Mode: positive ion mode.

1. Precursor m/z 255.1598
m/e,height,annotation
55.054,91,C4H7+
57.070,999,C4H9+
67.054,108,C5H7+
69.070,65,C5H9+
79.054,86,C6H7+
81.070,114,C6H9+
93.070,133,C7H9+
95.085,95,C7H11+
107.086,71,C8H11+
121.101,113,C9H13+
Assignment: Ion formula probably C14H23O4+. It comes off at 181 s.

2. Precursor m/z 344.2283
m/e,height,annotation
70.065,81,
81.038,47,
84.081,46,
86.096,117,
87.044,43,C4H7O2+
89.060,999,C4H9O2+
116.070,60,
133.086,420,C6H13O3+
229.017,63,
232.970,41,
Assignment: [M+NH4]+ of C14H30O8, probably heptaethylene glycol, OCCOCCOCCOCCOCCOCCOCCO. It comes off at 181 s.
Candidates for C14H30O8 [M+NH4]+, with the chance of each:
  heptaethylene glycol, OCCOCCOCCOCCOCCOCCOCCO (0.88)
  other (0.12)

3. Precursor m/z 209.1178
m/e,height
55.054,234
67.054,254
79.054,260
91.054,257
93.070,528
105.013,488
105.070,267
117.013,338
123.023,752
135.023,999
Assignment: Small ions: 105.070 C8H9+, 93.070 C7H9+, 91.054 C7H7+, 79.054 C6H7+, 67.054 C5H7+, 55.054 C4H7+. It comes off at 182 s.

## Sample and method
Source: Streptomyces coelicolor
MS platform: Orbitrap ID-X
Preparation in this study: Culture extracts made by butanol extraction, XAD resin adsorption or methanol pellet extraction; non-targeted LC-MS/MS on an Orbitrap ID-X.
Sample: method: Orbitrap ID-X LC-MS/MS; extract: butanol
Dataset: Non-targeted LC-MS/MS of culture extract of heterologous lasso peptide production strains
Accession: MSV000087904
